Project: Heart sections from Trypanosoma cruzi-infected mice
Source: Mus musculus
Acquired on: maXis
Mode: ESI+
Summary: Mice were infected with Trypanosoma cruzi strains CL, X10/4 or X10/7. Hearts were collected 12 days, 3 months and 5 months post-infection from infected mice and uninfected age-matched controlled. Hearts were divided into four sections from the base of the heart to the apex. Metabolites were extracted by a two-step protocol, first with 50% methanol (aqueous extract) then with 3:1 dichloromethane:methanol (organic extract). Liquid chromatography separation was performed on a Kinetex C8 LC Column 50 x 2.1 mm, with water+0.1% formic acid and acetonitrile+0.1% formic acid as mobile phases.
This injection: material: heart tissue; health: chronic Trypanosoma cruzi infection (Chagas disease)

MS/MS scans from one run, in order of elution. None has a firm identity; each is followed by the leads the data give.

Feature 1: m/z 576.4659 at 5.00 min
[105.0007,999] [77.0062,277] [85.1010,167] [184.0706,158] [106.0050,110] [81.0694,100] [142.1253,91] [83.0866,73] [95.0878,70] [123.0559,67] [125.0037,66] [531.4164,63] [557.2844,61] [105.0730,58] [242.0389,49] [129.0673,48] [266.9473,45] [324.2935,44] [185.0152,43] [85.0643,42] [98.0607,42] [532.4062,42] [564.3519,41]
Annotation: Best ion formula, uncertain: C32H66NO5S+. Confidence 0.59.
Peaks: 77.0062 C2H5OS+; 81.0694 C6H9+; 83.0866 C6H11+; 85.0643 C5H9O+; 85.1010 C6H13+; 98.0607 C5H8NO+; 105.0007 C3H5O2S+; 105.0730 C5H13S+; 532.4062 C29H58NO5S+ (C3H8 lost)

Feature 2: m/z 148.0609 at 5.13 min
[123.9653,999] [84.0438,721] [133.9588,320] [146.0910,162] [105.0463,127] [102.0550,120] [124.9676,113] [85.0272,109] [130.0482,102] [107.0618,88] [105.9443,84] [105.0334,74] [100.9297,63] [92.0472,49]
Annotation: Ion formula C5H10NO4+; adduct and structure open. Some main peaks are unassigned, so the spectrum may be mixed.

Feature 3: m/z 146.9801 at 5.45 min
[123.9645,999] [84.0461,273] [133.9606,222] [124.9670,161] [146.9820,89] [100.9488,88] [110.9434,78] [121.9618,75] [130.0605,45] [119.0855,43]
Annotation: Likely inorganic or metal-containing ion. Confidence 0.80.

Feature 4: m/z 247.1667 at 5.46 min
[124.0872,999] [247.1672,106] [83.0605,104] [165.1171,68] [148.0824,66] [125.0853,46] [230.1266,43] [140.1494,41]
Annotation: Ion formula C12H19N6+; adduct and structure open. A better scan would help confirm this. Confidence 0.96.
Peaks: 83.0605 C4H7N2+; 124.0872 C6H10N3+; 247.1672 C12H19N6+ (precursor)

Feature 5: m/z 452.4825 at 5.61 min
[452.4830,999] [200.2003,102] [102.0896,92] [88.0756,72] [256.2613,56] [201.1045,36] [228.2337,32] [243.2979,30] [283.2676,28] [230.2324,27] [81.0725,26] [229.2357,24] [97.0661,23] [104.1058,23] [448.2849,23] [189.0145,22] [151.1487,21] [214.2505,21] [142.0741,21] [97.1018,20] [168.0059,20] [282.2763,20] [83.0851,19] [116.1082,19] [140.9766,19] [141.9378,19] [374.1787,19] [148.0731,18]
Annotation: Best ion formula, uncertain: C30H62NO+.

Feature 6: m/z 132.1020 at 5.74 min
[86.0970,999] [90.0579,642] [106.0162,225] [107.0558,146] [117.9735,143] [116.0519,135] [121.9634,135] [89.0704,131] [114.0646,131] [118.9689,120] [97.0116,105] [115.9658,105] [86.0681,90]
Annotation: Likely formula C6H13NO2 ([M+H]+, ion C6H14NO2+). Some main peaks are unassigned, so the spectrum may be mixed.

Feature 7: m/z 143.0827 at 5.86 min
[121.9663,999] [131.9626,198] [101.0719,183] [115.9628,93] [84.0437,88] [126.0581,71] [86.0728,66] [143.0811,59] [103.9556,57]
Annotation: Best ion formula, uncertain: C6H11N2O2+. A better scan would help confirm this. Some main peaks are unassigned, so the spectrum may be mixed.

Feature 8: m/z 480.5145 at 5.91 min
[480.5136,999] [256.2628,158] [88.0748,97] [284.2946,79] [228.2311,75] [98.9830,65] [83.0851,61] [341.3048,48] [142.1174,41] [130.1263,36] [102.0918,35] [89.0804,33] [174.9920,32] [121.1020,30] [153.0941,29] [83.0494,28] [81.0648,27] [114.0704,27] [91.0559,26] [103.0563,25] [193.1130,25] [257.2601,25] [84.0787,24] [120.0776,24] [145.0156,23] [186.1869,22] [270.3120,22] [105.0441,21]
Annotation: Best ion formula, uncertain: C32H66NO+.
